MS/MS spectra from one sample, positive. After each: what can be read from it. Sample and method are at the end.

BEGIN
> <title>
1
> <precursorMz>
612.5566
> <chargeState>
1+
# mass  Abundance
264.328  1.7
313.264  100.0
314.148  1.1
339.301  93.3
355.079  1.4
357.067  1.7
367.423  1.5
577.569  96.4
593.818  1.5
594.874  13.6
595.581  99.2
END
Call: Composition C37H74NO5+; not identified further. A better scan would help confirm this. Much of the strong signal is not assigned to this ion. tR 3673 s.

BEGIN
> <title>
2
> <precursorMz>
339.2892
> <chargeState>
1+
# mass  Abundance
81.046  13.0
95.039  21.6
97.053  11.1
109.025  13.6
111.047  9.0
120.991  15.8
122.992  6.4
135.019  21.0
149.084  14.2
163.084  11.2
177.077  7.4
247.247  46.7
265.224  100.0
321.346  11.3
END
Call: Best ion formula, uncertain: C21H39O3+. A better scan would help confirm this. Much of the strong signal is not assigned to this ion. tR 3677 s.

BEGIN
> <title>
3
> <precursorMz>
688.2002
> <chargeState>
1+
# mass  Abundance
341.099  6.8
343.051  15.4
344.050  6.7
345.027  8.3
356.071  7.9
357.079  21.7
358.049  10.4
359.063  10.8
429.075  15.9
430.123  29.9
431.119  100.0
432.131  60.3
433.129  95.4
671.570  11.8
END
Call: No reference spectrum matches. Ranked ion formulas (unconfirmed): C29H39NO16P+ (score 0.09, explains 96%). tR 3678 s.

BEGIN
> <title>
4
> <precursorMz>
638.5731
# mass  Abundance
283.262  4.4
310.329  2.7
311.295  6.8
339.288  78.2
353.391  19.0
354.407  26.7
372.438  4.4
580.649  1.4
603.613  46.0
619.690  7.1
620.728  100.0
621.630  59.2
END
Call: Best ion formula, uncertain: C39H76NO5+. Much of the strong signal is not assigned to this ion. tR 3686 s.

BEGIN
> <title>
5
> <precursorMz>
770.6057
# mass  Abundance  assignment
146.982  18.6  C2H5NaO4P+
164.009  2.2
184.074  49.9
564.546  1.0
565.557  33.6  C37H73O3+
587.540  10.4
607.565  1.2
629.536  1.9
710.521  3.8
711.531  100.0  C39H77NaO7P+ (C3H9N lost)
727.532  1.1
770.606  29.1  precursor
END
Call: Best ion formula, uncertain: C42H86NNaO7P+. Class: Glycerophospholipids. tR 3687 s.

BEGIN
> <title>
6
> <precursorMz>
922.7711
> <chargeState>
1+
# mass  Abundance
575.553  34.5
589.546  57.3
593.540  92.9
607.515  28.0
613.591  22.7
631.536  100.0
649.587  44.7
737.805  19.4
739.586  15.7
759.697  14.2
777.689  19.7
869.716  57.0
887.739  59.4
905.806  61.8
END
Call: Composition C55H104NO9+; not identified further. A better scan would help confirm this. tR 3692 s.

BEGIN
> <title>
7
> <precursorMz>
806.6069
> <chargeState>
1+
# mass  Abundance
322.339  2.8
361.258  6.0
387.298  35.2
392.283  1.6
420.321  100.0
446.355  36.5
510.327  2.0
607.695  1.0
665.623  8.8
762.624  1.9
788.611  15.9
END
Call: Composition C47H85NO7P+; not identified further. tR 3694 s.

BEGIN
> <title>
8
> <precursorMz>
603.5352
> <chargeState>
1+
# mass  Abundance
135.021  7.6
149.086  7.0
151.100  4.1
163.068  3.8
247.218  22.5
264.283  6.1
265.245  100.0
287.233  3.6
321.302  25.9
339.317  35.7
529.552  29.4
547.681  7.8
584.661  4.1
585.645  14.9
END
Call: Best ion formula, uncertain: C39H71O4+. Much of the strong signal is not assigned to this ion. tR 3696 s.

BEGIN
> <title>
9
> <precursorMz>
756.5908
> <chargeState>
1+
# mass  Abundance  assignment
337.304  20.3
339.336  3.1
364.313  56.7
365.358  23.9
367.344  6.1
390.342  24.9
392.348  82.3
393.380  22.8
418.368  15.7  C27H48NO2+
420.396  100.0
446.440  2.1
615.641  5.9
697.636  2.7
738.673  34.2
END
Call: Best ion formula, uncertain: C43H83NO7P+. A better scan would help confirm this. tR 3698 s.

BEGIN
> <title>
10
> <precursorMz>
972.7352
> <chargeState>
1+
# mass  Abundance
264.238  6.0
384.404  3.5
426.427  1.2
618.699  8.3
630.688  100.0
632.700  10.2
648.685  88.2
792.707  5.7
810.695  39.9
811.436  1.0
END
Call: Composition C54H102NO13+; not identified further. A better scan would help confirm this. tR 3698 s.

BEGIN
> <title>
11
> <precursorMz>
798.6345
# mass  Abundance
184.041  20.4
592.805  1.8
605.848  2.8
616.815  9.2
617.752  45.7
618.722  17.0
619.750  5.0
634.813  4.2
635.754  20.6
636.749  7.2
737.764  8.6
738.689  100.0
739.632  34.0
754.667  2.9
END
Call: Best ion formula, uncertain: C46H89NO7P+. A better scan would help confirm this. Much of the strong signal is not assigned to this ion. tR 3699 s.

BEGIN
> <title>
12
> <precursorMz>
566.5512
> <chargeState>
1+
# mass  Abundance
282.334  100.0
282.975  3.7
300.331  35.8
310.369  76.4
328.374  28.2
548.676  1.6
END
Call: Composition C36H72NO3+; not identified further. A better scan would help confirm this. Much of the strong signal is not assigned to this ion. tR 3702 s.

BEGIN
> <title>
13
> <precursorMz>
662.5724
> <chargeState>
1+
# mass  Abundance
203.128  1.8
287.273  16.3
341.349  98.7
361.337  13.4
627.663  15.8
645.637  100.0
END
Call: Best ion formula, uncertain: C41H76NO5+. A better scan would help confirm this. Much of the strong signal is not assigned to this ion. tR 3703 s.

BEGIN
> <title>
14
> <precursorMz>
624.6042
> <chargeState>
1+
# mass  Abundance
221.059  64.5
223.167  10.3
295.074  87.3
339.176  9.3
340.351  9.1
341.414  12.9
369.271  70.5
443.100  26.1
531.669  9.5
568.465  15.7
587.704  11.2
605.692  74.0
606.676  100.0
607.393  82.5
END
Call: Reads as siloxane background ion. A better scan would help confirm this. tR 3704 s.

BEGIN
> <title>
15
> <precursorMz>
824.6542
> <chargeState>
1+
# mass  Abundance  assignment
183.955  100.0
538.470  1.5
639.742  1.8
641.536  4.7
643.716  1.8
644.712  2.4
661.727  1.2
682.682  2.4
683.628  19.4
726.568  1.3
764.628  13.7
765.603  38.3  C45H84NO6P+•
780.660  2.7
781.575  6.3
END
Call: Best ion formula, uncertain: C48H91NO7P+. A better scan would help confirm this. tR 3707 s.

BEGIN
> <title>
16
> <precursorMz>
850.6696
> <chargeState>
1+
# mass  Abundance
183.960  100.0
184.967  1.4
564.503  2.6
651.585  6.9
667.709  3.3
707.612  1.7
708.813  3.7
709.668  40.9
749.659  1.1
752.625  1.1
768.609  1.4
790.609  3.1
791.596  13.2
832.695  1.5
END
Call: Best ion formula, uncertain: C50H93NO7P+. A better scan would help confirm this. tR 3711 s.

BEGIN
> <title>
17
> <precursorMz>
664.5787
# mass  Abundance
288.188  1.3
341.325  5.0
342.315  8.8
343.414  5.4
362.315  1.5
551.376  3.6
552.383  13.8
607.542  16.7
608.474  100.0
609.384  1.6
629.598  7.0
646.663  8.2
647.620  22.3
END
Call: Best ion formula, uncertain: C41H76NO5+. What was isolated is the M+2 isotope of that ion. tR 3712 s.

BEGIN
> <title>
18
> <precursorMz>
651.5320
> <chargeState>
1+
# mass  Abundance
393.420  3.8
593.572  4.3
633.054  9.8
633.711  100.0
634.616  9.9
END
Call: Reads as inorganic or metal-containing ion. tR 3717 s.

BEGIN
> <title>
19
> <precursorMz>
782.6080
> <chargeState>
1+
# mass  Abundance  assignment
294.316  2.7
363.330  13.6
364.325  5.6
390.338  11.2  C25H44NO2+
391.412  38.5
392.353  100.0  C25H46NO2+
393.326  5.7
420.377  54.6
421.356  4.4
446.408  8.2
599.606  6.4
641.666  38.1
723.556  43.8  C42H78NO6P+•
764.677  21.9
END
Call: Composition C45H85NO7P+; not identified further. Class: Glycerophospholipids. A better scan would help confirm this. tR 3725 s.

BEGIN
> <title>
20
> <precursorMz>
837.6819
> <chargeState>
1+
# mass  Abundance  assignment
146.982  73.4  C2H5NaO4P+
184.074  8.0
185.078  1.1
468.515  1.8
614.623  3.3
632.636  26.5  C42H82NO2+
653.599  2.7
654.617  100.0
778.610  11.0  C44H86NNaO6P+ (C3H9N lost)
END
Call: Probably SM 42:1;O2, C47H95N2O6P, as [M+Na]+. tR 3725 s.

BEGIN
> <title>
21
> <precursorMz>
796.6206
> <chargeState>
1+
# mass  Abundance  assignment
120.966  1.8
125.000  1.7
146.982  50.6  C2H5NaO4P+
164.009  4.3  C2H8NNaO4P+
184.074  62.8
185.078  1.2
264.269  3.0
591.572  49.6
613.555  24.9
633.584  4.6  C41H77O4+
655.565  5.0
736.537  2.5
737.547  100.0  C41H79NaO7P+ (C3H9N lost)
796.621  11.3  precursor
END
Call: Best ion formula, uncertain: C44H88NNaO7P+. Class: Glycerophospholipids. tR 3729 s.

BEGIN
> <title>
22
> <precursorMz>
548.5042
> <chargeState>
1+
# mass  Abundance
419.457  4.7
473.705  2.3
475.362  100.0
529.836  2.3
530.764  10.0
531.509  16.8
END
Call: Best ion formula, uncertain: C35H66NO3+. A better scan would help confirm this. Much of the strong signal is not assigned to this ion. tR 3734 s.

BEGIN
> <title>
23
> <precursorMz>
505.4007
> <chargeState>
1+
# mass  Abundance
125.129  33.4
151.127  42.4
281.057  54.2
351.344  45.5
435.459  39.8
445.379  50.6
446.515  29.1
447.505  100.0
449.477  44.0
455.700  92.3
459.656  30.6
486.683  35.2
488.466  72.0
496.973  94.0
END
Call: Best ion formula, uncertain: C30H53N2O4+. A better scan would help confirm this. tR 3741 s.

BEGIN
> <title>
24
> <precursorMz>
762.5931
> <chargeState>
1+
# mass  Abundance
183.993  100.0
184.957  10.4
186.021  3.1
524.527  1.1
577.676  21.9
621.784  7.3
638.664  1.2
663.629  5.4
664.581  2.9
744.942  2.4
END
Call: Best ion formula, uncertain: C42H83NO8P+. What was isolated is the M+2 isotope of that ion. tR 3743 s.

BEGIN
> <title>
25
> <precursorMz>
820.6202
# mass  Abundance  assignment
91.054  2.4
95.085  2.3
119.086  2.4
125.000  3.8
146.982  9.2
184.074  100.0  C5H15NO4P+
185.077  11.4
186.078  8.7
203.180  2.0
361.274  9.9  C23H37O3+
362.379  5.4  C25H48N+
460.356  4.9  C25H51NO4P+
637.555  2.2
761.544  4.4
END
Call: Probably PC O-40:6, C48H86NO7P, as [M+H]+. A better scan would help confirm this. tR 3746 s.

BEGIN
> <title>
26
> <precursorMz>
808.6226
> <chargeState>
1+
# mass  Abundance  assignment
294.282  3.7
363.301  5.9
389.418  1.3
392.286  100.0
417.359  49.3
418.333  4.1  C26H44NO3+
420.316  4.6
421.323  2.8
446.355  32.0
540.402  2.5
625.575  1.2
667.644  24.6
749.596  11.3
790.683  17.1
END
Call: Best ion formula, uncertain: C47H87NO7P+. Class: Glycerophospholipids. A better scan would help confirm this. tR 3750 s.

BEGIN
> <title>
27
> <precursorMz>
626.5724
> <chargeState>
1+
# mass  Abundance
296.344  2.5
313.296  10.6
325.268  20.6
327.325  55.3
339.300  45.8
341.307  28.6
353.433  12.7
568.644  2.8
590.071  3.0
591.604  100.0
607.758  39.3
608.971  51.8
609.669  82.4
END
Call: Best ion formula, uncertain: C38H76NO5+. tR 3754 s.

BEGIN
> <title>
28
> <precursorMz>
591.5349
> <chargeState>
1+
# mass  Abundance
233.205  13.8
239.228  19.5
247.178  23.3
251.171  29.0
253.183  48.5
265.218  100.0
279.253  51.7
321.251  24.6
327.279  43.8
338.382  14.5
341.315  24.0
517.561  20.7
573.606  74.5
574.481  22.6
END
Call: Best ion formula, uncertain: C38H71O4+. tR 3755 s.

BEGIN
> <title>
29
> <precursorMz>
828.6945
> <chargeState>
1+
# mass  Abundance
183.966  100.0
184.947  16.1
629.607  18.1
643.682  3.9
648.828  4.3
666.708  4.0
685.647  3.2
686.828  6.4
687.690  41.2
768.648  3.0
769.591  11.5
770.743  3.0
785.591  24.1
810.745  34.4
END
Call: Best ion formula, uncertain: C48H94NO9+. A better scan would help confirm this. Much of the strong signal is not assigned to this ion. tR 3758 s.

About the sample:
Organism: Homo sapiens
Acquired on: LTQ Orbitrap Velos
Study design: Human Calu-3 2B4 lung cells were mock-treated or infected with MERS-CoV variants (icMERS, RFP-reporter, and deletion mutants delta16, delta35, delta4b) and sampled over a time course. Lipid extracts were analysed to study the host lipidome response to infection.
This injection: time: 0 hours; treatment: icMERS-CoV infection; method: lipidomics, positive mode; material: Calu-3 2B4 cells
Data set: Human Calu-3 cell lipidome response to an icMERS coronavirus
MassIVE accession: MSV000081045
